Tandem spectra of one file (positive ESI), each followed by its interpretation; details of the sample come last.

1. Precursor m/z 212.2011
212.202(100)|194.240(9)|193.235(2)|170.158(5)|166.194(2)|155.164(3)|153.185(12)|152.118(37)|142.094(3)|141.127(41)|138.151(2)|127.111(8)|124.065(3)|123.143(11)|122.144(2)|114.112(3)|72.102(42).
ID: Best ion formula, uncertain: C13H26NO+. A better scan would help confirm this. Eluted at 1675 s.

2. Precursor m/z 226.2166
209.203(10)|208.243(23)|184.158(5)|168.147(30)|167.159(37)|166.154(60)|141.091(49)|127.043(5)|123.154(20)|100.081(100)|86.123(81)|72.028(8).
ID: Best ion formula, uncertain: C14H28NO+. A better scan would help confirm this. Much of the strong signal is not assigned to this ion. Eluted at 1684 s.

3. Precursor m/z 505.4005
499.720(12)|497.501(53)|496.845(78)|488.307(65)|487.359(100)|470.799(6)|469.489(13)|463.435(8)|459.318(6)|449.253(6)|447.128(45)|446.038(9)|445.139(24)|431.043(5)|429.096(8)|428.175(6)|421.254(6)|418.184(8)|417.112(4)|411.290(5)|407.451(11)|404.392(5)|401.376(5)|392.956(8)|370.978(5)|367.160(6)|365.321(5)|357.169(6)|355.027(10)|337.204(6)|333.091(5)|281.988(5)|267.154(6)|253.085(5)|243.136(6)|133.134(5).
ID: Best ion formula, uncertain: C30H53N2O4+. A better scan would help confirm this. Much of the strong signal is not assigned to this ion. Eluted at 1686 s.

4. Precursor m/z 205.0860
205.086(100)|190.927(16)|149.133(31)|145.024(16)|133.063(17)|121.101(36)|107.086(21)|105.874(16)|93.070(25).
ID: Ion formula C12H13O3+; adduct and structure open. A better scan would help confirm this. Eluted at 1686 s.

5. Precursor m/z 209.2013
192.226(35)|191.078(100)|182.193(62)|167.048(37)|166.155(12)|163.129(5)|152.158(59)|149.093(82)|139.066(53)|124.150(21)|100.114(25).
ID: Ion formula C13H25N2+; adduct and structure open. A better scan would help confirm this. Eluted at 1693 s.

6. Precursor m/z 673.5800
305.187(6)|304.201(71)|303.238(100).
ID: Best ion formula, uncertain: C45H76NaO2+. What was isolated is the M+2 isotope of that ion. Eluted at 1699 s.

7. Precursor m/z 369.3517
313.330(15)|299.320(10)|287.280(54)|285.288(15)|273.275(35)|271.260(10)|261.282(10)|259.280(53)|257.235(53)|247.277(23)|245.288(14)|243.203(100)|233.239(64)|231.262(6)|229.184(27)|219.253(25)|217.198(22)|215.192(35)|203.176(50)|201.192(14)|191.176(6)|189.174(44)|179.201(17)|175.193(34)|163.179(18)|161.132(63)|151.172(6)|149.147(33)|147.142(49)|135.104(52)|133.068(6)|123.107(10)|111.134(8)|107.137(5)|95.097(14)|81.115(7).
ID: Ion formula C27H45+; adduct and structure open. A better scan would help confirm this. Much of the strong signal is not assigned to this ion. Eluted at 1702 s.

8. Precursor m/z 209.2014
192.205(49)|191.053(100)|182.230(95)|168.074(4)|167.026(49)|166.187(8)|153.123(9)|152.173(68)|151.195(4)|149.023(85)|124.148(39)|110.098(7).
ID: Ion formula C13H25N2+; adduct and structure open. A better scan would help confirm this. Eluted at 1702 s.

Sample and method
Source: Homo sapiens
MS platform: LTQ Velos ETD
Preparation in this study: Modified Folch (MPLEx) extraction of 200 µL CSF; lipids reconstituted in methanol, CSH C18 UPLC, Velos-ETD Orbitrap, positive mode, HCD and CID fragmentation.
Material: cerebrospinal fluid
Method: lipidomics LC-MS/MS positive mode
Clinical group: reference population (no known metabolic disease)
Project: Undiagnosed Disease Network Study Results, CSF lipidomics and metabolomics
